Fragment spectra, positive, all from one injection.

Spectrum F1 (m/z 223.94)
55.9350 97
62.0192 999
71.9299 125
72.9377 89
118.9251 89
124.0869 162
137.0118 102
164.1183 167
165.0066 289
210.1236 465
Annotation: Reads as inorganic or metal-containing ion. Retention 1.5 min.

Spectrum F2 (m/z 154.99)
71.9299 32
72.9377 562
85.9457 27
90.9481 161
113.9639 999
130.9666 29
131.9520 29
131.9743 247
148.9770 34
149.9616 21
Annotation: Reads as inorganic or metal-containing ion. Retention 1.5 min.

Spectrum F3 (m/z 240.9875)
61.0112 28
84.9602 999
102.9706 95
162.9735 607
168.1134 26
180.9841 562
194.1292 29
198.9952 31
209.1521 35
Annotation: Reads as inorganic or metal-containing ion. This scan alone may not settle the call. Retention 1.5 min.

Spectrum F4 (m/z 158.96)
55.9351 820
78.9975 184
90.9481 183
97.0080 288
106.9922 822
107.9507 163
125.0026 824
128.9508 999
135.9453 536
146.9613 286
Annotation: Reads as inorganic or metal-containing ion. Retention 1.5 min.

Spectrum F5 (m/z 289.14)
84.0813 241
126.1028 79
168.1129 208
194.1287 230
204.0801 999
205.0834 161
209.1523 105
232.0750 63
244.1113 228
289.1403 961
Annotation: Small ions: 168.1129 C8H14N3O+, 126.1028 C6H12N3+, 84.0813 C5H10N+. No confident formula. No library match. Retention 1.5 min.

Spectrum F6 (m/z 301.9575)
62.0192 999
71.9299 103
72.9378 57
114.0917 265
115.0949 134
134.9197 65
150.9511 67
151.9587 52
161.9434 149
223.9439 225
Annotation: Reads as inorganic or metal-containing ion. This scan alone may not settle the call. Retention 1.5 min.

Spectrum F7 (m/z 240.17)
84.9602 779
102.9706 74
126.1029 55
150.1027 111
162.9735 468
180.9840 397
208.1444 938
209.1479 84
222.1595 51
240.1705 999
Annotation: Small ions: 150.1027 C8H12N3+, 126.1029 C6H12N3+. No confident formula. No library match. Retention 1.5 min.

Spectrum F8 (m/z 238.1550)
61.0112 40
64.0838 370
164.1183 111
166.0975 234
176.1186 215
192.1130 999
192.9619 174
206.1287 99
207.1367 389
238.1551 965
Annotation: Small ions: 166.0975 C8H12N3O+, 164.1183 C9H14N3+. No confident formula. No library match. Retention 1.5 min.

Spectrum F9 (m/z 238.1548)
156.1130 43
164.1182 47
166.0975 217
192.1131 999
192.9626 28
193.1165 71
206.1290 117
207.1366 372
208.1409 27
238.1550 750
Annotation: Small ions: 166.0975 C8H12N3O+. No confident formula. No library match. Retention 1.5 min.

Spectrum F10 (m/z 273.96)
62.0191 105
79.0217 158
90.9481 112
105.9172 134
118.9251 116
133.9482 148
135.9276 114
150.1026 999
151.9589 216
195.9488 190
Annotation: Reads as inorganic or metal-containing ion. Retention 1.5 min.

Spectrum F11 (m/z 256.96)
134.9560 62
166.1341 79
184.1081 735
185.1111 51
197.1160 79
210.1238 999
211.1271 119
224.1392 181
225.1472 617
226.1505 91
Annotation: Reads as inorganic or metal-containing ion. This scan alone may not settle the call. Retention 1.5 min.

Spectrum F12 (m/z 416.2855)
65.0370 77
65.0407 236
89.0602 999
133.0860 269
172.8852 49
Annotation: Small ions: 133.0860 C6H13O3+, 89.0602 C4H9O2+. No confident formula. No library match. Retention 1.5 min.

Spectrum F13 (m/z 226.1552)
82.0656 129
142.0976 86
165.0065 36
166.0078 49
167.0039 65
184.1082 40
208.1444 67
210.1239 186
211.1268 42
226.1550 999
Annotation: Small ions: 142.0976 C6H12N3O+, 82.0656 C5H8N+. No confident formula. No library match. Retention 1.5 min.

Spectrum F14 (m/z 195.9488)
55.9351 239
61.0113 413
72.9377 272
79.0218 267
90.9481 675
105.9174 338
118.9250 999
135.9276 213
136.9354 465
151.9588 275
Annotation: Reads as inorganic or metal-containing ion. Retention 1.5 min.

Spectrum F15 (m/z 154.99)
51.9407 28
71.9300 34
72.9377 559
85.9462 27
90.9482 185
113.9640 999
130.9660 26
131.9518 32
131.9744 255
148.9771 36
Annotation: Reads as inorganic or metal-containing ion. Retention 1.5 min.

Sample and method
Organism: Euphorbiaceae
Acquired on: Q-Exactive Plus
Preparation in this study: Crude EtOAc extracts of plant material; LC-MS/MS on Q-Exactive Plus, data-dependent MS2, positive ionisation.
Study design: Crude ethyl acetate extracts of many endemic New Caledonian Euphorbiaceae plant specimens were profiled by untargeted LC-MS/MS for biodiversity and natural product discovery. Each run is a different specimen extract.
Sample: setting: New Caledonia; material: plant crude extract; method: Q-Exactive Plus, ddMS2, positive mode; extract: ethyl acetate
Study: New Caledonian Euphorbiaceae part2
